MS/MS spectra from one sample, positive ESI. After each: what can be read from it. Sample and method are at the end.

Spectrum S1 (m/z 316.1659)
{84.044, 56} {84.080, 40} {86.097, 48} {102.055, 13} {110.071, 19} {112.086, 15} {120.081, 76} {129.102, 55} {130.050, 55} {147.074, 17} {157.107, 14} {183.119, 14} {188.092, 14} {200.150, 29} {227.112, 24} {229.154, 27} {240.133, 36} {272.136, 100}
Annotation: Small ions: 129.102 C6H13N2O+, 120.081 C8H10N+, 102.055 C4H8NO2+, 86.097 C5H12N+, 84.080 C5H10N+, 84.044 C4H6NO+. Possible markers: 120.081 (phenylalanine immonium), 86.097 (leucine or isoleucine immonium), 84.080 (lysine or pipecolate immonium). It comes off at 2.3 min.

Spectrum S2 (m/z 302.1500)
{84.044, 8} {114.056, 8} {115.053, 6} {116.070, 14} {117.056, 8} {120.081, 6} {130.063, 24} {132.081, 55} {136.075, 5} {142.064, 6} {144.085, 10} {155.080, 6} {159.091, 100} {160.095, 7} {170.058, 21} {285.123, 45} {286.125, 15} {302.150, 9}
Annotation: [M+H]+ of C16H19N3O3; probably trp-pro, NC(Cc1c[nH]c2ccccc12)C(=O)N1CCCC1C(=O)O or a near isomer. Likely class: Carboxylic acids and derivatives. (p = 0.79). It comes off at 2.4 min.
Structure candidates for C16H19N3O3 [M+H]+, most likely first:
- trp-pro, NC(Cc1c[nH]c2ccccc12)C(=O)N1CCCC1C(=O)O 0.79
- other 0.21
Assigned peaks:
- 302.150 precursor
- 285.123 C16H17N2O3+ (loss of NH3)
- 159.091 C10H11N2+
- 155.080 C7H11N2O2+
- 142.064 C10H8N+
- 136.075 C8H10NO+
- 132.081 C9H10N+
- 120.081 C8H10N+
- 116.070 C5H10NO2+
- 115.053 C9H7+
- 114.056 C5H8NO2+
- 84.044 C4H6NO+

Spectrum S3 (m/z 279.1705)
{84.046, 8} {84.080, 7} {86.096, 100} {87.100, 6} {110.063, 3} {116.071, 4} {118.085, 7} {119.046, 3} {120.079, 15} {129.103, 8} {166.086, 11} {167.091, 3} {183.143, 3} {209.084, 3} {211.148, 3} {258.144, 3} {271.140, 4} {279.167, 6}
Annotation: Tentatively H-Ile-Phe, CCC(C)C(N)C(=O)NC(Cc1ccccc1)C(=O)O or a related isomer (C15H22N2O3, [M+H]+). Likely class: Carboxylic acids and derivatives. (p = 0.60). It comes off at 2.4 min.
Structure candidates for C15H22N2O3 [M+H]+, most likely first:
- H-Ile-Phe, CCC(C)C(N)C(=O)NC(Cc1ccccc1)C(=O)O 0.43
- H-Leu-Phe-OH, CC(C)CC(N)C(=O)NC(Cc1ccccc1)C(=O)O 0.09
- other 0.48
Assigned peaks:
- 279.167 precursor
- 166.086 C9H12NO2+
- 129.103 C6H13N2O+
- 118.085 C5H12NO2+
- 86.096 C5H12N+
- 84.080 C5H10N+

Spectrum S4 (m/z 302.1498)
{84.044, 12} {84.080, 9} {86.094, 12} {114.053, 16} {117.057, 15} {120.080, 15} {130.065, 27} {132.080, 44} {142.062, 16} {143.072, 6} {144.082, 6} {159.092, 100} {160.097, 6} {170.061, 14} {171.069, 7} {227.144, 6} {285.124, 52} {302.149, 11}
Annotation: [M+H]+ of C16H19N3O3; probably trp-pro, NC(Cc1c[nH]c2ccccc12)C(=O)N1CCCC1C(=O)O or a near isomer. Likely class: Carboxylic acids and derivatives. (p = 0.77). It comes off at 2.4 min.
Structure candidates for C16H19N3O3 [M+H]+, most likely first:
- trp-pro, NC(Cc1c[nH]c2ccccc12)C(=O)N1CCCC1C(=O)O 0.77
- other 0.23
Assigned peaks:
- 302.149 precursor
- 285.124 C16H17N2O3+ (loss of NH3)
- 159.092 C10H11N2+
- 132.080 C9H10N+
- 130.065 C9H8N+
- 120.080 C8H10N+
- 117.057 C8H7N+•
- 114.053 C5H8NO2+
- 84.080 C5H10N+
- 84.044 C4H6NO+

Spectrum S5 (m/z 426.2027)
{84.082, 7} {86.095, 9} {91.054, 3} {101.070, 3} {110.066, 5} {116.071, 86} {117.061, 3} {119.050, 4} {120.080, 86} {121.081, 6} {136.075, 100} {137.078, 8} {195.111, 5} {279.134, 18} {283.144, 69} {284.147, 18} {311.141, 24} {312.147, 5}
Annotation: [M+H]+ of C23H27N3O5; probably Phe-Tyr-Pro, NC(Cc1ccccc1)C(=O)NC(Cc1ccc(O)cc1)C(=O)N1CCCC1C(=O)O or a near isomer. Likely class: Carboxylic acids and derivatives. (p = 0.73). It comes off at 2.4 min.
Structure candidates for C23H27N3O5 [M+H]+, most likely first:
- Phe-Tyr-Pro, NC(Cc1ccccc1)C(=O)NC(Cc1ccc(O)cc1)C(=O)N1CCCC1C(=O)O 0.73
- other 0.27
Assigned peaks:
- 312.147 C21H18N3+
- 283.144 C17H19N2O2+
- 279.134 C14H19N2O4+
- 195.111 C10H15N2O2+
- 136.075 C8H10NO+
- 120.080 C8H10N+
- 116.071 C5H10NO2+
- 86.095 C5H12N+
- 84.082 C5H10N+

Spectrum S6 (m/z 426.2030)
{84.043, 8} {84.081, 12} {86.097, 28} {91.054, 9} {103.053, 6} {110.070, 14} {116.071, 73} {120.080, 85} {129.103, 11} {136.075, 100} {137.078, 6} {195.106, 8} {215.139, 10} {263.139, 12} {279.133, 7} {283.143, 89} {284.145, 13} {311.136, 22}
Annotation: [M+H]+ of C23H27N3O5; probably Phe-Tyr-Pro, NC(Cc1ccccc1)C(=O)NC(Cc1ccc(O)cc1)C(=O)N1CCCC1C(=O)O or a near isomer. Likely class: Carboxylic acids and derivatives. (p = 0.72). It comes off at 2.4 min.
Structure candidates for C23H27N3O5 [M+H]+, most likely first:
- Phe-Tyr-Pro, NC(Cc1ccccc1)C(=O)NC(Cc1ccc(O)cc1)C(=O)N1CCCC1C(=O)O 0.72
- other 0.28
Assigned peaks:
- 311.136 C18H19N2O3+
- 283.143 C17H19N2O2+
- 279.133 C14H19N2O4+
- 263.139 C14H19N2O3+
- 215.139 C10H19N2O3+
- 136.075 C8H10NO+
- 129.103 C6H13N2O+
- 120.080 C8H10N+
- 116.071 C5H10NO2+
- 110.070 C5H8N3+
- 103.053 C8H7+
- 91.054 C7H7+
- 86.097 C5H12N+
- 84.081 C5H10N+
- 84.043 C4H6NO+

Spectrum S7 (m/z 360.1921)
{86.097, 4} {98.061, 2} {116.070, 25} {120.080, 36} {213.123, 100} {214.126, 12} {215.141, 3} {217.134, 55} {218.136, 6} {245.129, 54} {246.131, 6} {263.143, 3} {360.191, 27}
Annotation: [M+H]+ of C19H25N3O4; probably Phe-Pro-Pro, NC(Cc1ccccc1)C(=O)N1CCCC1C(=O)N1CCCC1C(=O)O or a near isomer. Likely class: Polypeptides. (p = 0.73). It comes off at 2.5 min.
Structure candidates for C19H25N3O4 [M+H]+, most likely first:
- Phe-Pro-Pro, NC(Cc1ccccc1)C(=O)N1CCCC1C(=O)N1CCCC1C(=O)O 0.73
- other 0.27
Assigned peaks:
- 360.191 precursor
- 245.129 C14H17N2O2+
- 217.134 C13H17N2O+
- 213.123 C10H17N2O3+
- 120.080 C8H10N+
- 116.070 C5H10NO2+

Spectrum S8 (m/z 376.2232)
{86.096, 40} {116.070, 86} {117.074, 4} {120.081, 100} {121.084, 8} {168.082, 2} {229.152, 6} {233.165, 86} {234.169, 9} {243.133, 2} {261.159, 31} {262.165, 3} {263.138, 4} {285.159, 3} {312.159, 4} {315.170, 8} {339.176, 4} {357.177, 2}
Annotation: Tentatively Leu-Phe-Pro, CC(C)CC(N)C(=O)NC(Cc1ccccc1)C(=O)N1CCCC1C(=O)O or a related isomer (C20H29N3O4, [M+H]+). (p = 0.52). It comes off at 2.5 min.
Structure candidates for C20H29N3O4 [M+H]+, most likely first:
- Leu-Phe-Pro, CC(C)CC(N)C(=O)NC(Cc1ccccc1)C(=O)N1CCCC1C(=O)O 0.25
- Ile-Phe-Pro, CCC(C)C(N)C(=O)NC(Cc1ccccc1)C(=O)N1CCCC1C(=O)O 0.09
- Phe-Leu-Pro, CC(C)CC(NC(=O)C(N)Cc1ccccc1)C(=O)N1CCCC1C(=O)O 0.04
- Phe-Ile-Pro, CCC(C)C(NC(=O)C(N)Cc1ccccc1)C(=O)N1CCCC1C(=O)O 0.04
- other 0.58
Assigned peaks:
- 315.170 C18H23N2O3+ (loss of C2H7NO)
- 263.138 C14H19N2O3+
- 261.159 C15H21N2O2+
- 233.165 C14H21N2O+
- 120.081 C8H10N+
- 116.070 C5H10NO2+
- 86.096 C5H12N+

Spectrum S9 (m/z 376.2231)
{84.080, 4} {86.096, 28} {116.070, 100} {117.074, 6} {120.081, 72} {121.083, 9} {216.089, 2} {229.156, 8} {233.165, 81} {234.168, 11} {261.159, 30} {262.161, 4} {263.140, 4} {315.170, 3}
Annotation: Likely formula C20H29N3O4 ([M+H]+, ion C20H30N3O4+). Likely class: Carboxylic acids and derivatives. (p = 1.00). It comes off at 2.5 min.
Structure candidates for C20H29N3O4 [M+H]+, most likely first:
- Phe-Ile-Pro, CCC(C)C(NC(=O)C(N)Cc1ccccc1)C(=O)N1CCCC1C(=O)O 0.09
- Phe-Leu-Pro, CC(C)CC(NC(=O)C(N)Cc1ccccc1)C(=O)N1CCCC1C(=O)O 0.06
- other 0.85
Assigned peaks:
- 261.159 C15H21N2O2+
- 233.165 C14H21N2O+
- 120.081 C8H10N+
- 116.070 C5H10NO2+
- 86.096 C5H12N+
- 84.080 C5H10N+

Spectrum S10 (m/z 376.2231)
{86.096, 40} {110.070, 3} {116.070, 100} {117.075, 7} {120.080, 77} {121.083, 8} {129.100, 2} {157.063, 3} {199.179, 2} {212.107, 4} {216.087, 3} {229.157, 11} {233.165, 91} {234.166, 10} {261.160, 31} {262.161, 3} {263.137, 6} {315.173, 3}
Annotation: Tentatively Leu-Phe-Pro, CC(C)CC(N)C(=O)NC(Cc1ccccc1)C(=O)N1CCCC1C(=O)O or a related isomer (C20H29N3O4, [M+H]+). (p = 0.52). It comes off at 2.5 min.
Structure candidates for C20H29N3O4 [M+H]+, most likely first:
- Leu-Phe-Pro, CC(C)CC(N)C(=O)NC(Cc1ccccc1)C(=O)N1CCCC1C(=O)O 0.25
- Ile-Phe-Pro, CCC(C)C(N)C(=O)NC(Cc1ccccc1)C(=O)N1CCCC1C(=O)O 0.09
- Phe-Leu-Pro, CC(C)CC(NC(=O)C(N)Cc1ccccc1)C(=O)N1CCCC1C(=O)O 0.04
- Phe-Ile-Pro, CCC(C)C(NC(=O)C(N)Cc1ccccc1)C(=O)N1CCCC1C(=O)O 0.04
- other 0.58
Assigned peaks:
- 263.137 C14H19N2O3+
- 261.160 C15H21N2O2+
- 233.165 C14H21N2O+
- 212.107 C14H14NO+
- 120.080 C8H10N+
- 116.070 C5H10NO2+
- 86.096 C5H12N+

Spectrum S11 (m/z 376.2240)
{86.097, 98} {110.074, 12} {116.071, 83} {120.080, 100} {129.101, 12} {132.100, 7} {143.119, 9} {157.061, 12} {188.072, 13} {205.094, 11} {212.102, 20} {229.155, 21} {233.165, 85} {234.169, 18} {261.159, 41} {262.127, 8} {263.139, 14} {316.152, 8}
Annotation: Likely formula C20H29N3O4 ([M+H]+, ion C20H30N3O4+). Likely class: Carboxylic acids and derivatives. This scan alone may not settle the call. (p = 0.90). It comes off at 2.5 min.
Structure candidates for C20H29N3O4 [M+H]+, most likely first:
- Phe-Ile-Pro, CCC(C)C(NC(=O)C(N)Cc1ccccc1)C(=O)N1CCCC1C(=O)O 0.08
- Phe-Leu-Pro, CC(C)CC(NC(=O)C(N)Cc1ccccc1)C(=O)N1CCCC1C(=O)O 0.05
- other 0.87
Assigned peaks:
- 316.152 C18H22NO4+ (loss of C2H8N2)
- 263.139 C14H19N2O3+
- 261.159 C15H21N2O2+
- 233.165 C14H21N2O+
- 229.155 C11H21N2O3+
- 212.102 C9H14N3O3+
- 157.061 C6H9N2O3+
- 132.100 C6H14NO2+
- 120.080 C8H10N+
- 116.071 C5H10NO2+
- 86.097 C5H12N+

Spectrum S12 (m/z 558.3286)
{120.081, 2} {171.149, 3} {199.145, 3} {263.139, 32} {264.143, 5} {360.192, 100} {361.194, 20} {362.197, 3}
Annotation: [M+H]+ of C29H43N5O6; probably CC(C)C(N)C(=O)NC(C(=O)N1CCCC1C(=O)N1CCCC1C(=O)NC(Cc1ccccc1)C(=O)O)C(C)C or a near isomer. Likely class: Polypeptides. (p = 0.79). It comes off at 2.6 min.
Structure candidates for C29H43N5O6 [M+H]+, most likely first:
- CC(C)C(N)C(=O)NC(C(=O)N1CCCC1C(=O)N1CCCC1C(=O)NC(Cc1ccccc1)C(=O)O)C(C)C 0.79
- other 0.21
Assigned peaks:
- 360.192 C19H26N3O4+
- 263.139 C14H19N2O3+

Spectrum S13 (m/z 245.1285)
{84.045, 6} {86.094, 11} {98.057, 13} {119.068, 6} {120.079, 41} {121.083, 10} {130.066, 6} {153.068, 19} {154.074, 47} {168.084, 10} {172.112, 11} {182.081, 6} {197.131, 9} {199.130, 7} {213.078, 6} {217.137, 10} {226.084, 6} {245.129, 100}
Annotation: Likely formula C14H16N2O2 ([M+H]+, ion C14H17N2O2+). It comes off at 2.6 min.

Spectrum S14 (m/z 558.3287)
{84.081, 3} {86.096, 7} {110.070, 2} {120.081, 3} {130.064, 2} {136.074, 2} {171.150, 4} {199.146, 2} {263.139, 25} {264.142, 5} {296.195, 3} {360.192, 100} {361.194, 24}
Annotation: [M+H]+ of C29H43N5O6; probably CC(C)C(N)C(=O)NC(C(=O)N1CCCC1C(=O)N1CCCC1C(=O)NC(Cc1ccccc1)C(=O)O)C(C)C or a near isomer. Likely class: Polypeptides. (p = 0.77). It comes off at 2.7 min.
Structure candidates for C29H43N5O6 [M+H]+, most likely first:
- CC(C)C(N)C(=O)NC(C(=O)N1CCCC1C(=O)N1CCCC1C(=O)NC(Cc1ccccc1)C(=O)O)C(C)C 0.77
- other 0.23
Assigned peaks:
- 360.192 C19H26N3O4+
- 263.139 C14H19N2O3+
- 86.096 C5H12N+

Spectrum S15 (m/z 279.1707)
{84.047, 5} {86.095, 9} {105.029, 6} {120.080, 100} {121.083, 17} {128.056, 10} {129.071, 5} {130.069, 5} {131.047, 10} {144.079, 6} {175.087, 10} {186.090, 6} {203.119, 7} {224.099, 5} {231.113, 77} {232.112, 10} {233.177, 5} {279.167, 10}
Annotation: Likely formula C15H22N2O3 ([M+H]+, ion C15H23N2O3+). Likely class: Carboxylic acids and derivatives. (p = 0.84). It comes off at 2.7 min.
Assigned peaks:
- 279.167 precursor
- 231.113 C13H15N2O2+ (loss of C2H8O)
- 186.090 C12H12NO+ (loss of C3H11NO2)
- 175.087 C10H11N2O+
- 144.079 C10H10N+
- 120.080 C8H10N+
- 105.029 C2H5N2O3+

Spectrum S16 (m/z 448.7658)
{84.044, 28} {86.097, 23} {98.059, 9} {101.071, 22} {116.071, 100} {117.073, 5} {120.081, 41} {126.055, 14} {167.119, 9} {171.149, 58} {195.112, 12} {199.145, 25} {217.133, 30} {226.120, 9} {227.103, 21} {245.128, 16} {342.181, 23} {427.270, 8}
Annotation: Small ions: 167.119 C9H15N2O+, 120.081 C8H10N+, 116.071 C5H10NO2+, 101.071 C4H9N2O+, 86.097 C5H12N+, 84.044 C4H6NO+. Possible markers: 120.081 (phenylalanine immonium), 86.097 (leucine or isoleucine immonium), 84.044 (glutamate or glutamine fragment). It comes off at 2.7 min.

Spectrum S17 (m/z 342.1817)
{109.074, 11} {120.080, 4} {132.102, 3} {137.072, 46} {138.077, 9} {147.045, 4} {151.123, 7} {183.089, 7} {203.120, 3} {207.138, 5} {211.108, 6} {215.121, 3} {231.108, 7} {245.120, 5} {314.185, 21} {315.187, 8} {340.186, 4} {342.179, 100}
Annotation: Likely formula C19H23N3O3 ([M+H]+, ion C19H24N3O3+). This scan alone may not settle the call. (p = 0.77). It comes off at 2.7 min.
Assigned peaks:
- 342.179 precursor
- 314.185 C18H24N3O2+ (loss of CO)
- 211.108 C10H15N2O3+
- 207.138 C13H19O2+
- 183.089 C9H13NO3+•
- 151.123 C9H15N2+
- 147.045 C9H7O2+
- 137.072 C7H9N2O+
- 132.102 C6H14NO2+
- 120.080 C8H10N+

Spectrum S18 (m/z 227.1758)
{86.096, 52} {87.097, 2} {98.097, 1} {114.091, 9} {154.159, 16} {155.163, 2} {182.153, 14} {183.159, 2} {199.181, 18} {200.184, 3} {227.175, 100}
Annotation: Tentatively Cyclo(L-leucyl-leucyl), CC(C)CC1NC(=O)C(CC(C)C)NC1=O or a related isomer (C12H22N2O2, [M+H]+). Likely class: Carboxylic acids and derivatives. (p = 0.51). It comes off at 2.8 min.
Structure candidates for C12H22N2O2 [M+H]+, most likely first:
- Cyclo(L-leucyl-leucyl), CC(C)CC1NC(=O)C(CC(C)C)NC1=O 0.51
- Cyclo-(Leu-Ile), CCC(C)C1N=C(O)C(CC(C)C)N=C1O 0.04
- other 0.45
Assigned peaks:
- 227.175 precursor
- 199.181 C11H23N2O+ (loss of CO)
- 182.153 C11H20NO+ (loss of CH3NO)
- 154.159 C10H20N+ (loss of C2H3NO2)
- 114.091 C6H12NO+
- 86.096 C5H12N+

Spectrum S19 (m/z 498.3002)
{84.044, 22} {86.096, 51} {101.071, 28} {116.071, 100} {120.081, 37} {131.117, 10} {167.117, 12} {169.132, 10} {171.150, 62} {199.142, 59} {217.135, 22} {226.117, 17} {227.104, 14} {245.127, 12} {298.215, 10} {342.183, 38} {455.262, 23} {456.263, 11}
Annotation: Small ions: 171.150 C9H19N2O+, 120.081 C8H10N+, 116.071 C5H10NO2+, 101.071 C4H9N2O+, 86.096 C5H12N+, 84.044 C4H6NO+. Possible markers: 120.081 (phenylalanine immonium), 86.096 (leucine or isoleucine immonium), 84.044 (glutamate or glutamine fragment). It comes off at 2.8 min.

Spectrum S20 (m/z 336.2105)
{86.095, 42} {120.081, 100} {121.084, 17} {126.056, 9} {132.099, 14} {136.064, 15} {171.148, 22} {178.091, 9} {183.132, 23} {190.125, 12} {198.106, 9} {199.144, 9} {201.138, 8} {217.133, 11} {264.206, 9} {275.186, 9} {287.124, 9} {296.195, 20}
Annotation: Small ions: 120.081 C8H10N+, 86.095 C5H12N+. Possible markers: 120.081 (phenylalanine immonium), 86.095 (leucine or isoleucine immonium). Formula candidates: C18H30N3OS+ 0.11. It comes off at 2.8 min.

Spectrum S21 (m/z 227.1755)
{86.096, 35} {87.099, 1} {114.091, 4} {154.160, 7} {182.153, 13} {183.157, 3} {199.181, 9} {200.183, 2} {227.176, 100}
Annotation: Tentatively Cyclo(L-leucyl-leucyl), CC(C)CC1NC(=O)C(CC(C)C)NC1=O or a related isomer (C12H22N2O2, [M+H]+). Likely class: Carboxylic acids and derivatives. (p = 0.51). It comes off at 2.8 min.
Structure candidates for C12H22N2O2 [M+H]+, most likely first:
- Cyclo(L-leucyl-leucyl), CC(C)CC1NC(=O)C(CC(C)C)NC1=O 0.51
- Cyclo-(Leu-Ile), CCC(C)C1N=C(O)C(CC(C)C)N=C1O 0.04
- other 0.45
Assigned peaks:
- 227.176 precursor
- 199.181 C11H23N2O+ (loss of CO)
- 182.153 C11H20NO+ (loss of CH3NO)
- 114.091 C6H12NO+
- 86.096 C5H12N+

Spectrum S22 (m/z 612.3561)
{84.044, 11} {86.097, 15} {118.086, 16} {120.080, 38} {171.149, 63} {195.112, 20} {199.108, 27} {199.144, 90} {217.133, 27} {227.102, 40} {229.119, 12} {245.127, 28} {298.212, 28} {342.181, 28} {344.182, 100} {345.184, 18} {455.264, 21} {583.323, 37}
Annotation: Small ions: 120.080 C8H10N+, 118.086 C5H12NO2+, 86.097 C5H12N+, 84.044 C4H6NO+. Possible markers: 120.080 (phenylalanine immonium). It comes off at 2.8 min.

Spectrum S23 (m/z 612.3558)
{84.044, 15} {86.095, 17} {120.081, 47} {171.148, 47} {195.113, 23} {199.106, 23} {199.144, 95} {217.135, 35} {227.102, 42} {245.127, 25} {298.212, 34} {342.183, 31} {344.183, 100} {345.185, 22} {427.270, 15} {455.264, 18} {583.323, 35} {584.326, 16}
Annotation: Small ions: 120.081 C8H10N+, 86.095 C5H12N+, 84.044 C4H6NO+. Possible markers: 120.081 (phenylalanine immonium), 86.095 (leucine or isoleucine immonium). It comes off at 2.9 min.

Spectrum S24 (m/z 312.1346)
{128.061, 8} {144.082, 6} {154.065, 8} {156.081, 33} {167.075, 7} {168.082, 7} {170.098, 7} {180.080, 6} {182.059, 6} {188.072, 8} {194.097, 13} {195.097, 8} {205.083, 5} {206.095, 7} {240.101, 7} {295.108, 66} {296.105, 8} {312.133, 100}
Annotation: Likely formula C17H17N3O3 ([M+H]+, ion C17H18N3O3+). This scan alone may not settle the call. (p = 0.81). It comes off at 2.9 min.
Assigned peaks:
- 312.133 precursor
- 295.108 C17H15N2O3+ (loss of NH3)
- 240.101 C15H14NO2+ (loss of C2H4N2O)
- 206.095 C15H12N+
- 182.059 C12H8NO+
- 180.080 C13H10N+
- 156.081 C11H10N+
- 154.065 C11H8N+
- 128.061 C10H8+•

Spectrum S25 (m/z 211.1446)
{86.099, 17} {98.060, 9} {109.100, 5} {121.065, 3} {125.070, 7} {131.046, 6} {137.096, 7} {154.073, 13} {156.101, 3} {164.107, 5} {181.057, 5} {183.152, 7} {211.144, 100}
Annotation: Likely formula C11H18N2O2 ([M+H]+, ion C11H19N2O2+). Likely class: Carboxylic acids and derivatives. (p = 0.78). It comes off at 3.0 min.
Structure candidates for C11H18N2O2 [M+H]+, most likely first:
- Cyclo(proline-leucine), CC(C)CC1NC(=O)C2CCCN2C1=O 0.25
- other 0.75
Assigned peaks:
- 211.144 precursor
- 164.107 C10H14NO+ (loss of CH5NO)
- 156.101 C8H14NO2+ (loss of C3H5N)
- 154.073 C7H10N2O2+•
- 137.096 C9H13O+ (loss of C2H6N2O)
- 125.070 C6H9N2O+ (loss of C5H10O)
- 121.065 C8H9O+ (loss of C3H10N2O)
- 109.100 C8H13+
- 98.060 C5H8NO+

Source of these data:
Study organism: Homo sapiens
Instrument: maXis
Study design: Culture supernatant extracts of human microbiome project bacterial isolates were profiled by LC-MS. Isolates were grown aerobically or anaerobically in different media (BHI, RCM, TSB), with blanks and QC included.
Strain: Porphyromonas sp. KLE1280
Setting: anaerobic
Extract: SPE, 100% methanol elution
Method: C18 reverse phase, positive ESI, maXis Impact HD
Medium: reinforced clostridial medium
Material: culture supernatant
Data set: HMP cultures full set
Keywords: bacteria, cultures, gut
